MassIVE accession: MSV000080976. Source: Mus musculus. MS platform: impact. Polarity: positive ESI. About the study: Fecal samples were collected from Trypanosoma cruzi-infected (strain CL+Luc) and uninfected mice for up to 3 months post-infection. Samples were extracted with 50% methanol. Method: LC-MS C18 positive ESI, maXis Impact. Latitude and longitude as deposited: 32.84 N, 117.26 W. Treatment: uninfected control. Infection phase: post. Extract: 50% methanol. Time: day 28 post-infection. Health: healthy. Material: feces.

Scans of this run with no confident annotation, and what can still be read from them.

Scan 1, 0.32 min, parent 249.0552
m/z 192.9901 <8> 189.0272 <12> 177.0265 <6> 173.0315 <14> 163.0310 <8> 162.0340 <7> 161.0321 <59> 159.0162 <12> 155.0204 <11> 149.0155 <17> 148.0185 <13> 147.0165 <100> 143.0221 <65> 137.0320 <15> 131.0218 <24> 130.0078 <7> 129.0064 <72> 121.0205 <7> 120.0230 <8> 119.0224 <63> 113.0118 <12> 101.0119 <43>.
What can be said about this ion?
Formula candidates: C8H13N2O5S+ 0.14. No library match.

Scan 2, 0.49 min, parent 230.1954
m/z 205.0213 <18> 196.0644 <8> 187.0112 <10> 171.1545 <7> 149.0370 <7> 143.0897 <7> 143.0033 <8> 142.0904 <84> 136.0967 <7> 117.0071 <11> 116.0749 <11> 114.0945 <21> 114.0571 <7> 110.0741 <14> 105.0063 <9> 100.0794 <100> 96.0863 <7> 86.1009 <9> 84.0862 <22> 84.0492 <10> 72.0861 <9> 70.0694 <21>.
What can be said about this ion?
No formula scored well. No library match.

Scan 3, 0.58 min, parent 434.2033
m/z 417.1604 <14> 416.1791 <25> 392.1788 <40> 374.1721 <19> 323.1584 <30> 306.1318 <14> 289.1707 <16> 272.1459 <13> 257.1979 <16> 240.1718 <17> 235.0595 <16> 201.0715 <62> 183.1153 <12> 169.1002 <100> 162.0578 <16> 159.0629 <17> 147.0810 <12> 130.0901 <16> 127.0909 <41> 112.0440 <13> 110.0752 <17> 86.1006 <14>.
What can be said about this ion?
No formula scored well. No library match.

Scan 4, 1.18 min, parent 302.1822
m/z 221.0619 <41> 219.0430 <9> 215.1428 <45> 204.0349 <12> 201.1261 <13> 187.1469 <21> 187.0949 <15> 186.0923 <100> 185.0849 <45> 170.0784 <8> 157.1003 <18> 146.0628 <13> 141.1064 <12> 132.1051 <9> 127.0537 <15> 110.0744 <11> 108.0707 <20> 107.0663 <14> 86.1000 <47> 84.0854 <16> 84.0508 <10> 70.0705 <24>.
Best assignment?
No formula scored well. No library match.

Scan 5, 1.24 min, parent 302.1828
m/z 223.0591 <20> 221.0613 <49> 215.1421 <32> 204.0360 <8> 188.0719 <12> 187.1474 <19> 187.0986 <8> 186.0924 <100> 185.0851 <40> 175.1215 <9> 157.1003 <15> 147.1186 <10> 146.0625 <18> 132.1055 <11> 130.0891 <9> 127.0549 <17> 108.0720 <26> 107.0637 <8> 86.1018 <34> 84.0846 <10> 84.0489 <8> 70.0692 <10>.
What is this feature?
No formula scored well. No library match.

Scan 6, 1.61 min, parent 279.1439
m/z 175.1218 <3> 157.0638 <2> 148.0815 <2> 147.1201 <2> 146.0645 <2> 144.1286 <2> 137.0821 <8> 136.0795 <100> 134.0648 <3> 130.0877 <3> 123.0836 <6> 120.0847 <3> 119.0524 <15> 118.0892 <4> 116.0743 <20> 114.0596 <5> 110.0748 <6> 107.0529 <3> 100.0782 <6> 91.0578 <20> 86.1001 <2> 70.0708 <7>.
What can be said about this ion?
Tentative composition C12H23O7+. This spectrum alone may not be enough to confirm it. Much of the strong signal is not assigned to this ion.

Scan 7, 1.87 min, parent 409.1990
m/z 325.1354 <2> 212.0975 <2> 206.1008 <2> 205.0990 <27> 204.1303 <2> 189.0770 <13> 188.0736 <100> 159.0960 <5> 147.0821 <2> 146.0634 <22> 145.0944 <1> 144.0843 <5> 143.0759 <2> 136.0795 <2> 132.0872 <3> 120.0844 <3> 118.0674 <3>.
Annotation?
Formula candidates: C21H33N2O2S2+ 0.13. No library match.

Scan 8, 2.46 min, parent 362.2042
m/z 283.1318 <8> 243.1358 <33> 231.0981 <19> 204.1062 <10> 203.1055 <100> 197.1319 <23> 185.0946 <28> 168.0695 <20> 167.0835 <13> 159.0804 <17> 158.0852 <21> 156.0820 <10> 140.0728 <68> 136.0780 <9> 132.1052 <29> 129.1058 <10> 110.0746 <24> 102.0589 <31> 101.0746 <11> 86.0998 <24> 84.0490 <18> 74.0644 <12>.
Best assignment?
No formula scored well. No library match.

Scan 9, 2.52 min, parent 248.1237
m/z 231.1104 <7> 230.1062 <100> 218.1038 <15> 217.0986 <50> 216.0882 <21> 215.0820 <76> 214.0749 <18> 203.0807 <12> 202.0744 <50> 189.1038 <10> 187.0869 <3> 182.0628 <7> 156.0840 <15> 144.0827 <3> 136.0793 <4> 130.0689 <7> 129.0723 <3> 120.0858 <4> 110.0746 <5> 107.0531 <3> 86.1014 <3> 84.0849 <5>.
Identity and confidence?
Likely metal adduct ion.

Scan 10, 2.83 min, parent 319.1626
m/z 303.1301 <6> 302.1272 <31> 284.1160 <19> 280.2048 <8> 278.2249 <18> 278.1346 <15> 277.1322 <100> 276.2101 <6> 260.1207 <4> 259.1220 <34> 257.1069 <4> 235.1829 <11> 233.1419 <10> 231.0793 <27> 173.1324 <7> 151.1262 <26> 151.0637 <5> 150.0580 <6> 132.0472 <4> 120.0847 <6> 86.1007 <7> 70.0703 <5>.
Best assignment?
Likely metal adduct ion.

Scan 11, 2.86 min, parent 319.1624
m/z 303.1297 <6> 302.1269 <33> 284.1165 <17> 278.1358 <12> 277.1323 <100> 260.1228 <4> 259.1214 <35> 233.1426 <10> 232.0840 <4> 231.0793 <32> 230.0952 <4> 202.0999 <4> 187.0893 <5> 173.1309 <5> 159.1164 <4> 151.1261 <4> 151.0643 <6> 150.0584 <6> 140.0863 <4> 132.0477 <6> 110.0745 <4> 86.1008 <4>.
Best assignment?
Likely metal adduct ion.

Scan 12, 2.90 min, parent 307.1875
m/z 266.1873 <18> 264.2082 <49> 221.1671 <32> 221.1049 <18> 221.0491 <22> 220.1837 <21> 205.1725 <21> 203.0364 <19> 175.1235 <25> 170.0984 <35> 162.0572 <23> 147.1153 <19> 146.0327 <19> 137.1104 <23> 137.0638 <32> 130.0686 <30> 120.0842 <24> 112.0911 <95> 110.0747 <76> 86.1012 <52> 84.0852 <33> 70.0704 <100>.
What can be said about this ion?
No formula scored well. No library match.

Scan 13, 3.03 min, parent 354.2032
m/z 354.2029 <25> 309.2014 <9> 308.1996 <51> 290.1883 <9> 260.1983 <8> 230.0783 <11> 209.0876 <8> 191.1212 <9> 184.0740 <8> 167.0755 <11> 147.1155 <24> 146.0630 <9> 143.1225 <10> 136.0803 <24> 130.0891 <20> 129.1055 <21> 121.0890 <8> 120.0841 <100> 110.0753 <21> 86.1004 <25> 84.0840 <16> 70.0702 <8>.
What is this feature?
Precursor loses CH2O2 to 308.1996. Tentative composition C15H29N3NaO5+. This ion alone may not settle the call. Much of the strong signal is not assigned to this ion.

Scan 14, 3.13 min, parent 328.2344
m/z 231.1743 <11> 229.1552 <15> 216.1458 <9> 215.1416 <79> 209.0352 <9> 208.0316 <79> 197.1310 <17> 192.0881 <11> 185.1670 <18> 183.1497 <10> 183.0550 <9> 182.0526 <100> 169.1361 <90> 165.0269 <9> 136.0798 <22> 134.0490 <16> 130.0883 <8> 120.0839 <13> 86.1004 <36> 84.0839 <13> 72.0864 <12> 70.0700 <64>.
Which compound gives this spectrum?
Tentative composition C14H34NO7+. This spectrum alone may not be enough to confirm it. Much of the strong signal is not assigned to this ion.

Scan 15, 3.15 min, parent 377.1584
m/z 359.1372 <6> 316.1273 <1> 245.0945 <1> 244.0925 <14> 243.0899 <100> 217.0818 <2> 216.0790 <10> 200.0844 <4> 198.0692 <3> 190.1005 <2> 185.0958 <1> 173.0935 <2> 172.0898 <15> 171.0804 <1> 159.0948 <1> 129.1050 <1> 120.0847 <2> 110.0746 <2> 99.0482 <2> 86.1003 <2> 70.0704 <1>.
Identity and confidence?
Formula candidates: C15H25N2O9+ 0.08. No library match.

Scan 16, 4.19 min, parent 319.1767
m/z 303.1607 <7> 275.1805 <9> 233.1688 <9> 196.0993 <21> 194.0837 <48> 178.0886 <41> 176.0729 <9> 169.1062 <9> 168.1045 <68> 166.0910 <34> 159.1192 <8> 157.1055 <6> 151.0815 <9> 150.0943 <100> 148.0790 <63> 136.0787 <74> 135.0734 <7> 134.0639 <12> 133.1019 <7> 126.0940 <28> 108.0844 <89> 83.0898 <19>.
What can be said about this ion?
No formula scored well. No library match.

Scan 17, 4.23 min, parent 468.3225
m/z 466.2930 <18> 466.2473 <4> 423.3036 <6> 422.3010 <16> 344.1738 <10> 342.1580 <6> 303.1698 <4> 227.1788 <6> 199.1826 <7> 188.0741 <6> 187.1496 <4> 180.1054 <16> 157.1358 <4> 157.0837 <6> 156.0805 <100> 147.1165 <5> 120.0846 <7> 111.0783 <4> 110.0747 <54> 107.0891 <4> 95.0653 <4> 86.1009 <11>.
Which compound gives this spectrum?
Tentatively CCC=CCC=CCC=CCC=CCC=CCCCCCC(=O)NC(Cc1ncc[nH]1)C(=O)O or a related isomer (C28H41N3O3, [M+H]+). A better scan would help confirm this.
Structure candidates for C28H41N3O3 [M+H]+, most likely first: CCC=CCC=CCC=CCC=CCC=CCCCCCC(=O)NC(Cc1ncc[nH]1)C(=O)O, p=0.18; something else, p=0.82

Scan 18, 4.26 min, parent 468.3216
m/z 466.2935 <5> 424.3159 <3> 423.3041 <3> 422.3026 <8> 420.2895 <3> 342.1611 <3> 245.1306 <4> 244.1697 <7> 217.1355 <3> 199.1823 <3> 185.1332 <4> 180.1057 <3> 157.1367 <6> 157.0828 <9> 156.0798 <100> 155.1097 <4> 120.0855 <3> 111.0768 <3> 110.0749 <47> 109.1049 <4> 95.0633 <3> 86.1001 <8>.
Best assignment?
Tentative composition C28H42N3O3+. A better scan would help confirm this.
Structure candidates for C28H41N3O3 [M+H]+, most likely first: CCC=CCC=CCC=CCC=CCC=CCCCCCC(=O)NC(Cc1ncc[nH]1)C(=O)O, p=0.15; something else, p=0.85

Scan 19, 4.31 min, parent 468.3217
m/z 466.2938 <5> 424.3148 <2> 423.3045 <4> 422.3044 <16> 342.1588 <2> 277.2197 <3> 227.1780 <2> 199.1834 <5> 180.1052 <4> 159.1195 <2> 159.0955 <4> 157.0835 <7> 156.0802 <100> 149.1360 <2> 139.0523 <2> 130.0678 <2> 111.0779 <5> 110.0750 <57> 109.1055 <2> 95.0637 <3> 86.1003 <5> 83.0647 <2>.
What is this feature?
Tentatively CCC=CCC=CCC=CCC=CCC=CCCCCCC(=O)NC(Cc1ncc[nH]1)C(=O)O or a related isomer (C28H41N3O3, [M+H]+). A better scan would help confirm this.
Structure candidates for C28H41N3O3 [M+H]+, most likely first: CCC=CCC=CCC=CCC=CCC=CCCCCCC(=O)NC(Cc1ncc[nH]1)C(=O)O, p=0.21; something else, p=0.79

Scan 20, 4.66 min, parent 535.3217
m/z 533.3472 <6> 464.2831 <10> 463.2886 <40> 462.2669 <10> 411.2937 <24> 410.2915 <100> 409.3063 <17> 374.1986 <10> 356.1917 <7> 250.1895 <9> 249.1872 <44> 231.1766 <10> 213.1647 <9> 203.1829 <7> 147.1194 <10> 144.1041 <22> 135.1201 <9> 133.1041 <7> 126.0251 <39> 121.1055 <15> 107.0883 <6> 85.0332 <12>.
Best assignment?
No formula scored well. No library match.

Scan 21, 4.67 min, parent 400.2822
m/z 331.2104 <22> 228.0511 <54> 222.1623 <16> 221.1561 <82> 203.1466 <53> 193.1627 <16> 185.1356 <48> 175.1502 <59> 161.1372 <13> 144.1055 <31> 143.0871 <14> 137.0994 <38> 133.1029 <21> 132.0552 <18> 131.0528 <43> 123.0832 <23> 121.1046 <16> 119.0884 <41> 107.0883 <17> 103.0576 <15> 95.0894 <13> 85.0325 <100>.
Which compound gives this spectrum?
No formula scored well. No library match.

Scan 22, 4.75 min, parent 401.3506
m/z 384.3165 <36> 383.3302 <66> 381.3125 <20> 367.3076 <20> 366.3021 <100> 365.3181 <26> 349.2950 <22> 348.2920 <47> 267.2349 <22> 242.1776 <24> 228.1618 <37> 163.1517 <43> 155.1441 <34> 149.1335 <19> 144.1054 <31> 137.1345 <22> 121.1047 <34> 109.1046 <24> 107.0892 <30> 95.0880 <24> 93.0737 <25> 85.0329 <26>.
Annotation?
No formula scored well. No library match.
